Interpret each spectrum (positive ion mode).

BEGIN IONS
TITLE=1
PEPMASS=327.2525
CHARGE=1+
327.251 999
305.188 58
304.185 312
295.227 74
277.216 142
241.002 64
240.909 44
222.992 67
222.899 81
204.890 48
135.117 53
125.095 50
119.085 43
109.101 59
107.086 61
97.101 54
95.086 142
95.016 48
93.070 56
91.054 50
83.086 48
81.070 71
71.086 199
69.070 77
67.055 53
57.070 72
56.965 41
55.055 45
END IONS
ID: Precursor loses CH4O to 295.227. Small ions: 95.086 C7H11+, 71.086 C5H11+, 69.070 C5H9+. No confident formula. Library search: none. RT 406 s.

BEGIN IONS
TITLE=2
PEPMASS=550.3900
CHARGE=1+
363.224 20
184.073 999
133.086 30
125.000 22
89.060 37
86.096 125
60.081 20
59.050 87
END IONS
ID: Probably LPC 20:1 or its isomer PC O-20:1, C28H56NO7P, as [M+H]+. Confidence 0.88. RT 415 s.

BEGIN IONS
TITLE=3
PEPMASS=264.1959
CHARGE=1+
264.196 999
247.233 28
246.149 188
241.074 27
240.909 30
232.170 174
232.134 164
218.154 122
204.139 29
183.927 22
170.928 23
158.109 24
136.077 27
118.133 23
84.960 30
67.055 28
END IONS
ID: Precursor loses CH4O to 232.170, C2H6O to 218.154. Best ion formula, uncertain: C16H26NO2+. RT 241 s.

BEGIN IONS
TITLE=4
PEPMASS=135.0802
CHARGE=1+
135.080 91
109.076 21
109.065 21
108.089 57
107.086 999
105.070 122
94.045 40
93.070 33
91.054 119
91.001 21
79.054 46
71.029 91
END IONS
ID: Precursor loses CO to 107.086, CH2O to 105.070. Ion C9H11O+, likely [M+H]+ of C9H10O; structure open. Confidence 0.87. RT 333 s.
Ranked candidates for C9H10O [M+H]+: 15% 3,4-Dimethylbenzaldehyde, Cc1ccc(C=O)cc1C; 7% 2,4-Dimethylbenzaldehyde, Cc1ccc(C=O)c(C)c1; 4% 3,5-Dimethylbenzaldehyde, Cc1cc(C)cc(C=O)c1; 74% none of these

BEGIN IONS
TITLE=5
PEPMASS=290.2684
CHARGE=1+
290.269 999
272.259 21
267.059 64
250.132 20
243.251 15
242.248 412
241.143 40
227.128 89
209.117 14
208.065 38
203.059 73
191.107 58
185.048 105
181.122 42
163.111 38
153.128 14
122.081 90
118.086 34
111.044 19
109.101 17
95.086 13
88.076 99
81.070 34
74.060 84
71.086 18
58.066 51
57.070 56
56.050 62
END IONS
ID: Best ion formula, uncertain: C16H36NO3+. Confidence 0.84. RT 307 s.
Ranked candidates for C16H32O3 [M+NH4]+: 7% 16-hydroxypalmitic acid, O=C(O)CCCCCCCCCCCCCCCO; 3% hydroxyhexadecanoate, CCCCCCCCCCCCCCC(O)C(=O)O; 90% none of these

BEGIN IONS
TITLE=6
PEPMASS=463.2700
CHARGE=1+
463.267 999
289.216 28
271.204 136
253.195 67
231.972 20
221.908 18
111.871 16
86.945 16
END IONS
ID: Candidate ion formulas, none certain: C27H35N4O3+ (60% of fragment height). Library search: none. RT 343 s.

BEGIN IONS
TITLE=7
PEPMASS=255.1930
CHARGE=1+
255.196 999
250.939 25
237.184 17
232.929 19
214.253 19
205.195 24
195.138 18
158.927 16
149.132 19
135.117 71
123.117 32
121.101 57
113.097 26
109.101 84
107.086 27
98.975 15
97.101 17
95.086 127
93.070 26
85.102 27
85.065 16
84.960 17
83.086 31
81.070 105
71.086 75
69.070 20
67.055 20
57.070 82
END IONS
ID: Small ions: 85.102 C6H13+, 71.086 C5H11+, 57.070 C4H9+. Candidate ion formulas, none certain: C13H28NaO3+ (85% of fragment height). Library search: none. RT 352 s.

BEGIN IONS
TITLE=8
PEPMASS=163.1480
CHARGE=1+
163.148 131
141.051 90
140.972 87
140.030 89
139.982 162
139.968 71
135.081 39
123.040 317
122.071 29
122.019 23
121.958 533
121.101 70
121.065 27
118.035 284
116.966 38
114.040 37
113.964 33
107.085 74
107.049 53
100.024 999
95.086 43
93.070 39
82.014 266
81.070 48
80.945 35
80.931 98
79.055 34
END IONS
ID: Best ion formula, uncertain: C12H19+. May be an in-source fragment. Much of the strong signal is not assigned to this ion. RT 327 s.

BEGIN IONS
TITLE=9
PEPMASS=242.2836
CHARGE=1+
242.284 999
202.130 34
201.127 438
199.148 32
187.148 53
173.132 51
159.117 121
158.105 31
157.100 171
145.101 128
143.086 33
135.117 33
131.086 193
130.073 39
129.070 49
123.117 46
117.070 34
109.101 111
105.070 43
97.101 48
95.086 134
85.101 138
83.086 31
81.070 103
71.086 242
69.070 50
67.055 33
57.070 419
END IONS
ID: Best ion formula, uncertain: C16H36N+. RT 397 s.

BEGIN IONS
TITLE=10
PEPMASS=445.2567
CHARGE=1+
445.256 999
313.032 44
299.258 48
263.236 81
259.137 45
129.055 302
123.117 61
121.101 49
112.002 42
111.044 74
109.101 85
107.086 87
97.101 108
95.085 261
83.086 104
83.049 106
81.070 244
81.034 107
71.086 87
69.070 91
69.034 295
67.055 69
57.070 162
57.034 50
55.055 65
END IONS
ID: Small ions: 129.055 C6H9O3+, 95.085 C7H11+, 69.034 C4H5O+. Candidate ion formulas, none certain: C26H37O6+ (100% of fragment height). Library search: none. RT 380 s.

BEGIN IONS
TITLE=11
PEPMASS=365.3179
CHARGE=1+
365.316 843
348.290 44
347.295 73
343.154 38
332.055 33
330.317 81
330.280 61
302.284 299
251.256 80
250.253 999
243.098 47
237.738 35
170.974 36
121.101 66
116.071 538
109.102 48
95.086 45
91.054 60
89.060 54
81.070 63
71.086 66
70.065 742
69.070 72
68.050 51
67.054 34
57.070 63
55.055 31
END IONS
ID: Small ions: 116.071 C5H10NO2+, 70.065 C4H8N+, 69.070 C5H9+. No confident formula. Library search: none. RT 393 s.

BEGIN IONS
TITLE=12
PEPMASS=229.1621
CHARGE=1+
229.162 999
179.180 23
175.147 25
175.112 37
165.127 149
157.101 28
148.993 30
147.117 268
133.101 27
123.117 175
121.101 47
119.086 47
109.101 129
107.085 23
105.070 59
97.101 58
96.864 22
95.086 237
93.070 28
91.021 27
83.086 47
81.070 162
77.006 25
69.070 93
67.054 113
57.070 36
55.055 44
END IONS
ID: Ion C13H25OS+, likely [M+H]+ of C13H24OS; structure open. This scan alone may not settle the call. Confidence 0.76. RT 300 s.

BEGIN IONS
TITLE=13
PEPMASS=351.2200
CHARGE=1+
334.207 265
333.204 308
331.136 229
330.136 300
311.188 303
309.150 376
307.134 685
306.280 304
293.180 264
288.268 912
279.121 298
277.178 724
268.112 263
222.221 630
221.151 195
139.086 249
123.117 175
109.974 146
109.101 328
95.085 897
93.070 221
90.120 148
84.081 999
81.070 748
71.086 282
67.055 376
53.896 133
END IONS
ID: Small ions: 95.085 C7H11+, 84.081 C5H10N+, 81.070 C6H9+. No confident formula. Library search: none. RT 367 s.

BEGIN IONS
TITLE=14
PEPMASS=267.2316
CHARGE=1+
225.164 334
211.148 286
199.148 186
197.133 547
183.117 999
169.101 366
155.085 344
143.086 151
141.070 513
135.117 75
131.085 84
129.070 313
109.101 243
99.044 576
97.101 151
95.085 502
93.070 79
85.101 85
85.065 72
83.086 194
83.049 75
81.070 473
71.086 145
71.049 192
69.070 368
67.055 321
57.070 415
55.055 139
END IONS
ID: The ion is C17H31O2+. RT 395 s.

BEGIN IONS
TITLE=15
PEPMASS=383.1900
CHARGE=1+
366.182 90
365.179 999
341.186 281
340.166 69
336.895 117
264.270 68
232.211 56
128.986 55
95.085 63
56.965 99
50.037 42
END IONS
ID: Small ions: 95.085 C7H11+. Candidate ion formulas, none certain: C21H27N4OS+ (38% of fragment height). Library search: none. RT 395 s.

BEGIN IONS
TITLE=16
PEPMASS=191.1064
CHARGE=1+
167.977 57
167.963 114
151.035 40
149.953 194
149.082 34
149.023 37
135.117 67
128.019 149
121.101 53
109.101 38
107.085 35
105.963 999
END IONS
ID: Best ion formula, uncertain: C12H15O2+. This spectrum alone may not be enough to confirm it. Much of the strong signal is not assigned to this ion. RT 345 s.

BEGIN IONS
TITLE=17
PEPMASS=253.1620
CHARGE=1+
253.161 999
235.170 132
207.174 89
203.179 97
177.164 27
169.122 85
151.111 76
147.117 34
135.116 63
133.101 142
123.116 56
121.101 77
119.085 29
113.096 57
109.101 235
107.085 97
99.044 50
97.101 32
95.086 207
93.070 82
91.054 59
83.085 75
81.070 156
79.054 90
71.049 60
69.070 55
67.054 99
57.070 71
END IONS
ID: Small ions: 109.101 C8H13+, 95.086 C7H11+, 81.070 C6H9+. Candidate ion formulas, none certain: C15H25OS+ (90% of fragment height). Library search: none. RT 311 s.

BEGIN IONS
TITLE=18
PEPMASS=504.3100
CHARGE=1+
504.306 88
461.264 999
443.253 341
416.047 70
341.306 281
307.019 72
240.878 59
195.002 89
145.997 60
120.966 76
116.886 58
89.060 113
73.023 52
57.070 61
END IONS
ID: Small ions: 89.060 C4H9O2+, 57.070 C4H9+. No confident formula. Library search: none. RT 411 s.

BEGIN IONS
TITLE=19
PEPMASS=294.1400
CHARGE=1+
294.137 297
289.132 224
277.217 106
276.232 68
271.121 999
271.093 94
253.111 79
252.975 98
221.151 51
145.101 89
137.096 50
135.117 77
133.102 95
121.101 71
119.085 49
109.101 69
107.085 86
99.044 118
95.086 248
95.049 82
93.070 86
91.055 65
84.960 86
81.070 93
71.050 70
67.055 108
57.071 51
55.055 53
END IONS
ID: Small ions: 93.070 C7H9+, 81.070 C6H9+, 67.055 C5H7+. No confident formula. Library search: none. RT 282 s.

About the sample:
Species: Mus musculus
Instrument: Q Exactive
Study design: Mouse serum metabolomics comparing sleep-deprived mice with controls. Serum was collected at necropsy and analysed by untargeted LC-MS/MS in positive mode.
Extract: methanol-water (4:1)
Material: serum
Method: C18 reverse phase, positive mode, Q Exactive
Treatment: control (no sleep deprivation)
Strain: C57BL/6N
Health: healthy
Data set: ONR Primary - plasma
MassIVE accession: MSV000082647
